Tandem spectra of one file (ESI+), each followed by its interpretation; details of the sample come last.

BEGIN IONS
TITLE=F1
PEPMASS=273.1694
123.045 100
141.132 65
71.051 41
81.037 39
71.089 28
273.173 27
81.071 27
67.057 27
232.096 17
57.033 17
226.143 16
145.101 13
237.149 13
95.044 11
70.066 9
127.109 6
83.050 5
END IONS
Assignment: Neutral losses: 2 H2O to 237.149. Low-mass fragments fit 81.071 C6H9+, 70.066 C4H8N+, 57.033 C3H5O+. Retention 16.6 min.

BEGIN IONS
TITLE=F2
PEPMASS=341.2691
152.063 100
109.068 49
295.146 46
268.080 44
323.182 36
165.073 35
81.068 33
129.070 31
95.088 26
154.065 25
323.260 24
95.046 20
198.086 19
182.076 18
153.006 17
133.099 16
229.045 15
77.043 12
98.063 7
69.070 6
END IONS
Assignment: Neutral losses: H2O to 323.260. Low-mass fragments fit 129.070 C10H9+, 69.070 C5H9+. Retention 16.5 min.

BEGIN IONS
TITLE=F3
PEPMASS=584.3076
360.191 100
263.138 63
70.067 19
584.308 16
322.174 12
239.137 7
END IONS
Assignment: C30H42N5O7+; most likely C30H41N5O7 as [M+H]+. No structure assigned. Likely class: Polypeptides. This scan alone may not settle the call. Retention 16.6 min.
Annotated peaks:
m/z 584.308 C30H42N5O7+ precursor
m/z 360.191 C19H26N3O4+

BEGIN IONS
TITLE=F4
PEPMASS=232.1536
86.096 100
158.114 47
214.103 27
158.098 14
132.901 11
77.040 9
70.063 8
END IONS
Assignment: Ion formula probably C11H22NO4+. Retention 16.5 min.
Annotated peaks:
m/z 86.096 C5H12N+ (loss of C6H10O4)
m/z 77.040 C6H5+ (loss of C5H17NO4)

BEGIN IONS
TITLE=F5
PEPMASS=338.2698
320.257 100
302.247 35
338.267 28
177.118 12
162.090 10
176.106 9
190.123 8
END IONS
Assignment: Candidate ion formulas, none certain: C20H36NO3+ 0.96. The first would be C20H35NO3 as [M+H]+. If C20H36NO3+: fragments: 320.257 C20H34NO2+, 302.247 C20H32NO+, 176.106 C11H14NO+. Retention 16.5 min.

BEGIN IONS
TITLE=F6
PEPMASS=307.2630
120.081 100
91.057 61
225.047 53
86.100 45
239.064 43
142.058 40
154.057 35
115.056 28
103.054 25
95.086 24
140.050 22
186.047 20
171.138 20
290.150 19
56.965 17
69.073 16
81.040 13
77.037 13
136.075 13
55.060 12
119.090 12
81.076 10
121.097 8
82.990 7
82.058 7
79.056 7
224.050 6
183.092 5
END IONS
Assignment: Low-mass fragments fit 95.086 C7H11+. Retention 16.5 min.

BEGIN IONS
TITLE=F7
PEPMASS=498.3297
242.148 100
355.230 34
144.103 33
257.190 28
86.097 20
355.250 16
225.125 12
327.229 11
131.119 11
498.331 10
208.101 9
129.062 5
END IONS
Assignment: C24H44N5O6+; most likely C24H43N5O6 as [M+H]+. No structure assigned. Retention 16.5 min.
Candidates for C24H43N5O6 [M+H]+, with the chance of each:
CCOC(=O)C1CCCN1C(=O)C(CC(C)C)NC(=O)C(CC(C)C)NC(=O)C(N)CCC(N)=O (in silico) 14%
none of these 86%
Annotated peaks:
m/z 498.331 C24H44N5O6+ precursor
m/z 327.229 C17H31N2O4+ (loss of C7H13N3O2)
m/z 257.190 C18H25O+
m/z 242.148 C11H20N3O3+
m/z 225.125 C11H17N2O3+
m/z 144.103 C7H14NO2+
m/z 131.119 C6H15N2O+
m/z 86.097 C5H12N+

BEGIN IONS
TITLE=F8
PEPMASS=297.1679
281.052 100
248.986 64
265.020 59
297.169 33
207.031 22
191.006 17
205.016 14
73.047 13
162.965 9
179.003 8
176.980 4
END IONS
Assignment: Reads as siloxane background ion. Retention 16.5 min.

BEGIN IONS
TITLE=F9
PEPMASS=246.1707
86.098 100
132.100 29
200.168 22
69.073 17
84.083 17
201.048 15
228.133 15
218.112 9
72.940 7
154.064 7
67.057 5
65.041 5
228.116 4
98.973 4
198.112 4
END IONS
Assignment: Ion formula C12H24NO4+; adduct and structure open. This scan alone may not settle the call. Retention 16.5 min.

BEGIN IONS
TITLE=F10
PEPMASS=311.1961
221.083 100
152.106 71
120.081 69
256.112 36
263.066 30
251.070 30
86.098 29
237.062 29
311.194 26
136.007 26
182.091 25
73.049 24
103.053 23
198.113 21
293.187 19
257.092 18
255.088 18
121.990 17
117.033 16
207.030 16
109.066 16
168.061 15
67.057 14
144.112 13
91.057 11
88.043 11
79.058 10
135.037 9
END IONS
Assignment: Ion formula probably C16H27N2O4+. This scan alone may not settle the call. Much of the strong signal is not assigned to this ion. Retention 16.5 min.

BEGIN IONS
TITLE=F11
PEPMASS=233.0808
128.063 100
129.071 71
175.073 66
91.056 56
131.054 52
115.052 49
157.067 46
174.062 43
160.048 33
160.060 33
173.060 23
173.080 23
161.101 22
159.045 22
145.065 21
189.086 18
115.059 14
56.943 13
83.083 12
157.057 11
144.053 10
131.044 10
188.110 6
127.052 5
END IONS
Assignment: C13H13O4+; most likely C13H12O4 as [M+H]+. No structure assigned. Much of the strong signal is not assigned to this ion. Retention 16.5 min.

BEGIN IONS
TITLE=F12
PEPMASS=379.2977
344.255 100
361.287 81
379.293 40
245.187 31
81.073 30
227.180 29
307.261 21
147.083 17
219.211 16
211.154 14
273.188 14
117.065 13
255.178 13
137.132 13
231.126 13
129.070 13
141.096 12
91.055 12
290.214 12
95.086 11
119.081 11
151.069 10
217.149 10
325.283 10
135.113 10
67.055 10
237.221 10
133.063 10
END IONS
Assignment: Neutral losses: H2O to 361.287. Low-mass fragments fit 137.132 C10H17+, 129.070 C10H9+, 117.065 C4H9N2O2+, 95.086 C7H11+, 91.055 C7H7+, 67.055 C5H7+. Retention 16.5 min.

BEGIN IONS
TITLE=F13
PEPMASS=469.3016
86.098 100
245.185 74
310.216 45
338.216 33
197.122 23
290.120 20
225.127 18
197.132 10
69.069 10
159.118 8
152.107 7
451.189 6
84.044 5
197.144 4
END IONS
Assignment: Ion formula C23H41N4O6+; adduct and structure open. Retention 16.6 min.
Annotated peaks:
m/z 310.216 C21H28NO+ (loss of C2H13N3O5)
m/z 290.120 C10H18N4O6+•
m/z 245.185 C12H25N2O3+
m/z 225.127 C16H17O+
m/z 197.132 C15H17+
m/z 152.107 C9H14NO+
m/z 84.044 C4H6NO+
m/z 69.069 C5H9+

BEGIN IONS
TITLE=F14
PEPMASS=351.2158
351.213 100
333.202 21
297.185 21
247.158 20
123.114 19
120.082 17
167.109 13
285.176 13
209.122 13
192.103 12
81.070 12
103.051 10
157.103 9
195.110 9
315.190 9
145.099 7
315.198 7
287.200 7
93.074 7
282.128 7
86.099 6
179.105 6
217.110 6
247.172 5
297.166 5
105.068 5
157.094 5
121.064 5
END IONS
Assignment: Neutral losses: 3 H2O to 297.185, CH2O2 + H2O to 287.200. Low-mass fragments fit 120.082 C8H10N+, 81.070 C6H9+. Often a marker: 120.082 (phenylalanine immonium); isomers are possible. Retention 16.4 min.

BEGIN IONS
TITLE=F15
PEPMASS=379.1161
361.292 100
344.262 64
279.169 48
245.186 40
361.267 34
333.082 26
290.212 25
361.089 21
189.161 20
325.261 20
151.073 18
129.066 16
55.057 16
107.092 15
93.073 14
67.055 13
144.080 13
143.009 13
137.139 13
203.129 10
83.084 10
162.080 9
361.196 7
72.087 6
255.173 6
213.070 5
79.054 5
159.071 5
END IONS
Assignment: Low-mass fragments fit 83.084 C6H11+, 67.055 C5H7+. Retention 16.5 min.

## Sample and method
Source given for the study: vinegar
Instrument: Agilent 5977B,  TripleTOF5600
Material: commercial vinegar
Project: Comprehensive Metabolomic Comparison of Five Cereal Vinegars Using Non-Targeted and Chemical Isotope Labeling LC-MS Analysis
Keywords: GC-MS, LC-MS
Accession: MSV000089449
